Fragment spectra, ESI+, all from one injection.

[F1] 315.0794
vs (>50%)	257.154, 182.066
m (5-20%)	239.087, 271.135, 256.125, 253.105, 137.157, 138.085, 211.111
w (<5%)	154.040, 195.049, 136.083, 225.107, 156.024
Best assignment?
Ion formula probably C10H16N2NaO8+. A better scan would help confirm this. Some main peaks are unassigned, so the spectrum may be mixed. Retention time: 3.2 min.

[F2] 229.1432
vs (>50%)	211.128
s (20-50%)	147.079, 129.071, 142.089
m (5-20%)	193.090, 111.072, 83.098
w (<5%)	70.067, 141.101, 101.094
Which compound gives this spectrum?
Ion formula probably C12H21O4+. A better scan would help confirm this. Some main peaks are unassigned, so the spectrum may be mixed. Retention time: 3.2 min.

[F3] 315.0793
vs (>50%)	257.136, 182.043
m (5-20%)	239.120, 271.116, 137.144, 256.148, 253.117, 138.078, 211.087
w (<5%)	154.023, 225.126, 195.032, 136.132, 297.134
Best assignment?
Ion formula C10H16N2NaO8+; adduct and structure open. A better scan would help confirm this. Some main peaks are unassigned, so the spectrum may be mixed. Retention time: 3.2 min.

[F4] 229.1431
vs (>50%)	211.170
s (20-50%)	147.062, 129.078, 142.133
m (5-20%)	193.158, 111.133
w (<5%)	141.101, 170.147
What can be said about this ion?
Ion formula probably C12H21O4+. A better scan would help confirm this. Some main peaks are unassigned, so the spectrum may be mixed. Retention time: 3.2 min.

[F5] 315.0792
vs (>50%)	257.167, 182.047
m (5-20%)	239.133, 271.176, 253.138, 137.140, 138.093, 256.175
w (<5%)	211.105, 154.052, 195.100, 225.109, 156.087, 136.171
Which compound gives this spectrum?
Ion formula C10H16N2NaO8+; adduct and structure open. A better scan would help confirm this. Some main peaks are unassigned, so the spectrum may be mixed. Retention time: 3.3 min.

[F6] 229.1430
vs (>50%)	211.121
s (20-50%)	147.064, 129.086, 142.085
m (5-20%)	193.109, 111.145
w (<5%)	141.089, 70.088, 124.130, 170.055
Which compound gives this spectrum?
Ion formula probably C12H21O4+. A better scan would help confirm this. Some main peaks are unassigned, so the spectrum may be mixed. Retention time: 3.3 min.

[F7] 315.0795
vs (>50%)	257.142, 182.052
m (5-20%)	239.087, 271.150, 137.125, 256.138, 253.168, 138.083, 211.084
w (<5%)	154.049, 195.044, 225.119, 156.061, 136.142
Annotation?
Ion formula C10H16N2NaO8+; adduct and structure open. A better scan would help confirm this. Some main peaks are unassigned, so the spectrum may be mixed. Retention time: 3.3 min.

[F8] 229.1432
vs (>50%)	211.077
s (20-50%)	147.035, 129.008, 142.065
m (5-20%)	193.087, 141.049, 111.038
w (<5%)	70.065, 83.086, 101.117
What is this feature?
Ion formula probably C12H21O4+. A better scan would help confirm this. Some main peaks are unassigned, so the spectrum may be mixed. Retention time: 3.3 min.

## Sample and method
Species: Homo sapiens
Mass spectrometer: LTQ Orbitrap Velos (Thermo Scientific)
Preparation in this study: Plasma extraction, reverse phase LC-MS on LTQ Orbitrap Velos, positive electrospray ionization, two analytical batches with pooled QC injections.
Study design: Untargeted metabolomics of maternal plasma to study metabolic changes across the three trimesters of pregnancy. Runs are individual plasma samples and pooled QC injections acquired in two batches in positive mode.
Material: maternal plasma
Project: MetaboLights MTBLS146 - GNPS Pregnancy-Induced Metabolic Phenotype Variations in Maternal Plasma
